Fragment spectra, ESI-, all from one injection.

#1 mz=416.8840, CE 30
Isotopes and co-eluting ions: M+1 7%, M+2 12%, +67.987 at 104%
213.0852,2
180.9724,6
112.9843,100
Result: Reads as inorganic or metal-containing ion. Confidence 0.80. It comes off at 90 s.

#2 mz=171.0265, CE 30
108.9893,2
104.0339,41
103.0387,100 [C4H7O3- (loss of CHNaO2)]
102.9554,18
88.0389,5
87.0074,5 [C3H3O3- (loss of C2H5NaO2)]
74.0232,2
72.0076,2
59.0123,11 [C2H3O2- (loss of C3H5NaO3)]
Result: Best ion formula, uncertain: C5H8NaO5-. Another ion of the same compound would help confirm this. Confidence 0.74. The spectrum may be mixed. It comes off at 90 s.

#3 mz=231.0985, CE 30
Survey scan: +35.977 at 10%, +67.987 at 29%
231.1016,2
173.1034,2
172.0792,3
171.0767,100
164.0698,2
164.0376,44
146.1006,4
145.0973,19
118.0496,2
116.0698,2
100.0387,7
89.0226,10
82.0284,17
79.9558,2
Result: Mass differences fit C2H4O2 to 171.0767, C3H2O3 to 145.0973. Small ions: 89.0226 C3H5O3-. Formula: undetermined. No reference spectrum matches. It comes off at 91 s.

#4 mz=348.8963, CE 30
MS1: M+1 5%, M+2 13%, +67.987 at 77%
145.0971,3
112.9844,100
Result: Likely salt cluster ion: C5H3O8F3NaK2-. Confidence 0.91. It comes off at 91 s.

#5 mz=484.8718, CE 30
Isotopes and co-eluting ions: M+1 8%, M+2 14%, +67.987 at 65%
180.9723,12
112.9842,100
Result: Reads as inorganic or metal-containing ion. Confidence 0.80. It comes off at 91 s.

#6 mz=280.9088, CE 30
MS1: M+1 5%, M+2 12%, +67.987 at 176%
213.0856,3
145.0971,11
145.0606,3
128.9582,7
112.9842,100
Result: Likely salt cluster ion: C4H4O8NaK2-. Confidence 0.94. It comes off at 91 s.

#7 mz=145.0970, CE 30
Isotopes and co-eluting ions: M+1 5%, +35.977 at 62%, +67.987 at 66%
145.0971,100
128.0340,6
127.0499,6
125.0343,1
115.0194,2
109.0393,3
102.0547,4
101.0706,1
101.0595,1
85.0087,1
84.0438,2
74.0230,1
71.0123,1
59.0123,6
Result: Composition C6H13N2O2-; not identified further. This scan alone may not settle the call. It comes off at 91 s.

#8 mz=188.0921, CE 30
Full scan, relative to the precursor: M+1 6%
174.0159,26
157.0301,3
145.0607,5
129.0180,100 [C5H5O4- (loss of C3H9N)]
128.0705,30 [C6H10NO2- (loss of C2H4O2)]
127.0493,5
127.0193,2
125.0958,16
125.0702,4
121.0278,2
120.0536,4
120.0108,13
119.0528,11
118.0493,3
115.0194,2
104.9520,9
104.0342,24 [C3H6NO3- (loss of C5H8O)]
103.0385,22 [C4H7O3- (loss of C4H7NO)]
102.9553,4
99.0070,9 [C4H3O3- (loss of C4H11NO)]
72.0074,2
59.0120,9 [C2H3O2- (loss of C6H11NO2)]
Result: Best ion formula, uncertain: C8H14NO4-. Confidence 0.76. It comes off at 91 s.

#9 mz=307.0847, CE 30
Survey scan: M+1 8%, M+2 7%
307.0852,65 [C12H19O7S- (precursor)]
277.0744,9 [C11H17O6S- (loss of CH2O)]
247.0632,31 [C10H15O5S- (loss of C2H4O2)]
217.0522,100 [C9H13O4S- (loss of C3H6O3)]
216.0560,14
187.0413,80 [C8H11O3S- (loss of C4H8O4)]
186.0448,11
169.0306,9 [C8H9O2S- (loss of C4H10O5)]
157.0303,32 [C7H9O2S- (loss of C5H10O5)]
145.0971,38
145.0302,71 [C6H9O2S- (loss of C6H10O5)]
144.0340,10
127.0197,8 [C6H7OS- (loss of C6H12O6)]
115.0195,18
113.0231,37 [C5H5O3- (loss of C7H14O4S)]
112.9843,16
102.9555,38
101.0230,18 [C4H5O3-]
89.0230,7 [C3H5O3-]
85.0088,47
84.0124,6
71.0123,30 [C3H3O2-]
Result: Best ion formula, uncertain: C12H19O7S-. The call may need more than this one scan. Confidence 0.62. It comes off at 92 s.

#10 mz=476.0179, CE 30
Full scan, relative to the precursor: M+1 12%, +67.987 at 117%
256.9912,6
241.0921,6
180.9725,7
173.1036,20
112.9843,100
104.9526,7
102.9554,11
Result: Reads as inorganic or metal-containing ion. Confidence 0.80. It comes off at 92 s.

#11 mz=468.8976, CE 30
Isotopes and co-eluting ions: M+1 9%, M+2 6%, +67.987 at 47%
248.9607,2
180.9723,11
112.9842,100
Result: Likely salt cluster ion: C7H3O10F6Na3K-. Confidence 0.67. It comes off at 92 s.

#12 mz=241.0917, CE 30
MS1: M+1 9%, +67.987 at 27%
182.0479,3
180.0332,2
174.1074,4
173.1035,100 [C6H13N4O2- (loss of CHNaO2)]
156.0768,8 [C6H10N3O2- (loss of CH4NNaO2)]
132.0851,3
131.0813,91 [C5H11N2O2- (loss of C2H3N2NaO2)]
104.9523,3
Result: [M-H+HCOONa]- of C6H14N4O2, probably Arginine, NC(N)=NCCCC(N)C(=O)O. Likely class: Carboxylic acids and derivatives. Another ion of the same compound would help confirm this. Confidence 0.80. It comes off at 93 s.

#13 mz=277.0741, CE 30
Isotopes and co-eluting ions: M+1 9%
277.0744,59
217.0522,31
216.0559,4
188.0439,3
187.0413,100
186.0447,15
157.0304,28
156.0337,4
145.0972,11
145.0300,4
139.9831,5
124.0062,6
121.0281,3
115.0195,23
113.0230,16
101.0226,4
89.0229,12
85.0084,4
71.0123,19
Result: Mass differences fit C2H4O2 to 217.0522, C6H10O5 to 115.0195. Small ions: 89.0229 C3H5O3-, 71.0123 C3H3O2-. Formula: undetermined. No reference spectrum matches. It comes off at 93 s.

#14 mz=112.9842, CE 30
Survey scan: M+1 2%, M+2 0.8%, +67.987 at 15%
85.0278,27
84.9935,13
84.9893,100 [CF3O- (loss of CO)]
69.9679,10
Result: Tentatively Trifluoroacetic acid, O=C(O)C(F)(F)F (C2HF3O2, [M-H]-). This scan alone may not settle the call. Confidence 0.70. It comes off at 94 s.
Structure candidates for C2HF3O2 [M-H]-, most likely first: 0.70 Trifluoroacetic acid, O=C(O)C(F)(F)F | 0.30 other

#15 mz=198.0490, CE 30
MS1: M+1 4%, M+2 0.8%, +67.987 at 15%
156.0267,4 [C4H7NNaO4- (loss of CH2N2)]
130.0609,40 [C4H8N3O2- (loss of CHNaO2)]
112.9842,4 [C2H2NaO4- (loss of C3H7N3)]
112.0502,4
88.0389,100 [C3H6NO2- (loss of C2H3N2NaO2)]
Result: Likely formula C4H9N3O2 ([M-H+HCOONa]-, ion C5H9N3NaO4-). Likely class: Carboxylic acids and derivatives. Another ion of the same compound would help confirm this. Confidence 0.82. It comes off at 94 s.

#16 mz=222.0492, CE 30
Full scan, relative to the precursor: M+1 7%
155.0650,4
154.0611,100 [C6H8N3O2- (loss of CHNaO2)]
137.0344,2
Result: [M-H+HCOONa]- of C6H9N3O2, probably histidine, NC(Cc1c[nH]cn1)C(=O)O. Likely class: Carboxylic acids and derivatives. Another ion of the same compound would help confirm this. Confidence 0.82. It comes off at 94 s.

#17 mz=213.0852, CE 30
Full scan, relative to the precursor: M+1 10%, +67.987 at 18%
154.0612,2
146.1011,2
145.0972,48 [C6H13N2O2- (loss of CHNaO2)]
145.0607,8 [C5H9N2O3- (loss of C2H5NaO)]
130.0610,31
128.9583,2
88.0389,100 [C3H6NO2- (loss of C4H8NNaO2)]
Result: Likely formula C6H14N2O2 ([M-H+HCOONa]-, ion C7H14N2NaO4-). Likely class: Carboxylic acids and derivatives. Another ion of the same compound would help confirm this. Confidence 0.85. It comes off at 94 s.

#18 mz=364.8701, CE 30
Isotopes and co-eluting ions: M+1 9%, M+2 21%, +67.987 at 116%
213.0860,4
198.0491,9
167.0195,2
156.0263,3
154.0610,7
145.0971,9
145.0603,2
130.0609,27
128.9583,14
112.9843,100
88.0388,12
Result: Reads as inorganic or metal-containing ion. Confidence 0.80. It comes off at 94 s.

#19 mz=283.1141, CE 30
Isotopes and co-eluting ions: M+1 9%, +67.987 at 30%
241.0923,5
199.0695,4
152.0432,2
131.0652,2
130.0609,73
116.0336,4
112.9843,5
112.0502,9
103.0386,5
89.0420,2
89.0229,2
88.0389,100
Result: Small ions: 88.0389 C3H6NO2-. Formula candidates: C9H19N2O8- (score 0.40, explains 87%). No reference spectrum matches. It comes off at 96 s.

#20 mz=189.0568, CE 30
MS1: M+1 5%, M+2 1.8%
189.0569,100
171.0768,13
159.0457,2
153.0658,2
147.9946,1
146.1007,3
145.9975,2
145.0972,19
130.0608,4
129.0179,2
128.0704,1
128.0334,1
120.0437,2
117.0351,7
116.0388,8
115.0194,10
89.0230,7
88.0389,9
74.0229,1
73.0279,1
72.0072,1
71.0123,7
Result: Small ions: 89.0230 C3H5O3-, 71.0123 C3H3O2-. Formula: undetermined. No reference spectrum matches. It comes off at 96 s.

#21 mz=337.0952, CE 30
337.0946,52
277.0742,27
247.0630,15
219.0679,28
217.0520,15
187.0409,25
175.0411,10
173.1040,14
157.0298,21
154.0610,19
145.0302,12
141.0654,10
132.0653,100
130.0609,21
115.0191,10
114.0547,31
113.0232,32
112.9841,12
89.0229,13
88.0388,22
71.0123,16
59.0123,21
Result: Small ions: 89.0229 C3H5O3-, 88.0388 C3H6NO2-, 71.0123 C3H3O2-, 59.0123 C2H3O2-. Formula candidates: C14H17N4O4S- (score 0.19, explains 96%). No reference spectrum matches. The spectrum may be mixed. It comes off at 97 s.

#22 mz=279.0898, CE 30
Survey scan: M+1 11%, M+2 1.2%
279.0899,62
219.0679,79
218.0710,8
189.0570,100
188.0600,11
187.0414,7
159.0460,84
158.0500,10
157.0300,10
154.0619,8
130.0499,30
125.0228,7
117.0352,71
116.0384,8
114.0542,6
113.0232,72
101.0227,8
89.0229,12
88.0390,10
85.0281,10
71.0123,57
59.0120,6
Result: Mass differences fit C2H4O2 to 219.0679, C6H10O5 to 117.0352. Small ions: 89.0229 C3H5O3-, 88.0390 C3H6NO2-, 71.0123 C3H3O2-, 59.0120 C2H3O2-. Formula candidates: C12H12FN4O3- (score 0.14, explains 100%). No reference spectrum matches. It comes off at 97 s.

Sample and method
Organism: Mus musculus
Mass spectrometer: Thermo Q Exactive Orbitrap
Preparation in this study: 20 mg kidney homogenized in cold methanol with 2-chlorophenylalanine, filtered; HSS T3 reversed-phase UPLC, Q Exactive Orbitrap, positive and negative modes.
Sample metadata: treatment: unilateral ischemia-reperfusion (UIR); strain: C57BL/6; material: kidney; method: negative mode; time: day 21 after surgery
Dataset: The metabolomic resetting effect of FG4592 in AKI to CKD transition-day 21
